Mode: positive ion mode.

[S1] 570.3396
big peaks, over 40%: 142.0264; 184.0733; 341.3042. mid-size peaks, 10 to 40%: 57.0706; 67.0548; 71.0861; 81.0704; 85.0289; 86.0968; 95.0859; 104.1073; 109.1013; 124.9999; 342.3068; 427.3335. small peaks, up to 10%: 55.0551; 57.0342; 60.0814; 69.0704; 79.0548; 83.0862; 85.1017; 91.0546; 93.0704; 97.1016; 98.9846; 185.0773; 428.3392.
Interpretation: Low-mass fragments fit 109.1013 C8H13+, 104.1073 C5H14NO+, 97.1016 C7H13+, 95.0859 C7H11+, 93.0704 C7H9+, 91.0546 C7H7+, 86.0968 C5H12N+, 85.1017 C6H13+, 85.0289 C4H5O2+, 83.0862 C6H11+, 81.0704 C6H9+, 79.0548 C6H7+, 71.0861 C5H11+, 69.0704 C5H9+, 67.0548 C5H7+, 60.0814 C3H10N+, 57.0706 C4H9+, 57.0342 C3H5O+, 55.0551 C4H7+. Commonly read as 85.0289 (the acylcarnitine marker), though other structures fit. Elutes at 3.0 min.

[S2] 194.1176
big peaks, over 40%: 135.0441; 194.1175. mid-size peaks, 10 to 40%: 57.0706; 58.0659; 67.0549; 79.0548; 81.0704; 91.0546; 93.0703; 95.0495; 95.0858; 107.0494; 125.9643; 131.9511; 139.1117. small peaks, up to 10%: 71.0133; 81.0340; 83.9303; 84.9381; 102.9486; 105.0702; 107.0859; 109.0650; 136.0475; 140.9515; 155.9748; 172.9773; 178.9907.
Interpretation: C11H16NO2+; most likely C11H15NO2 as [M+H]+. No structure assigned. Elutes at 3.0 min.
Fragment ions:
  194.1175 = C11H16NO2+ (precursor)
  139.1117 = C9H15O+ (loss of C2HNO)
  135.0441 = C8H7O2+ (loss of C3H9N)
  109.0650 = C7H9O+ (loss of C4H7NO)
  107.0859 = C8H11+ (loss of C3H5NO2)
  107.0494 = C7H7O+ (loss of C4H9NO)
  105.0702 = C8H9+ (loss of C3H7NO2)
  95.0858 = C7H11+ (loss of C4H5NO2)
  95.0495 = C6H7O+ (loss of C5H9NO)
  93.0703 = C7H9+
  91.0546 = C7H7+
  81.0704 = C6H9+
  81.0340 = C5H5O+
  79.0548 = C6H7+
  71.0133 = C3H3O2+
  67.0549 = C5H7+
  58.0659 = C3H8N+
  57.0706 = C4H9+

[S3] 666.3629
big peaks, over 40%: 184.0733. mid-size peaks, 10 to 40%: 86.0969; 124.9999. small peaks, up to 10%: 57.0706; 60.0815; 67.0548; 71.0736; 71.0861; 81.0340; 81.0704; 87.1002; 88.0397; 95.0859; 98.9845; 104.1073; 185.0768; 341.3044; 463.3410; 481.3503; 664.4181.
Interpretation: A weak lead: PS 25:2;O2, C31H56NO12P, [M+H]+. Elutes at 3.0 min.
Fragment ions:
  341.3044 = C21H41O3+
  184.0733 = C5H15NO4P+
  124.9999 = C2H6O4P+
  98.9845 = H4O4P+
  86.0969 = C5H12N+
  81.0340 = C5H5O+
  60.0815 = C3H10N+
  57.0706 = C4H9+

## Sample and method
Instrument: Q Exactive
Sample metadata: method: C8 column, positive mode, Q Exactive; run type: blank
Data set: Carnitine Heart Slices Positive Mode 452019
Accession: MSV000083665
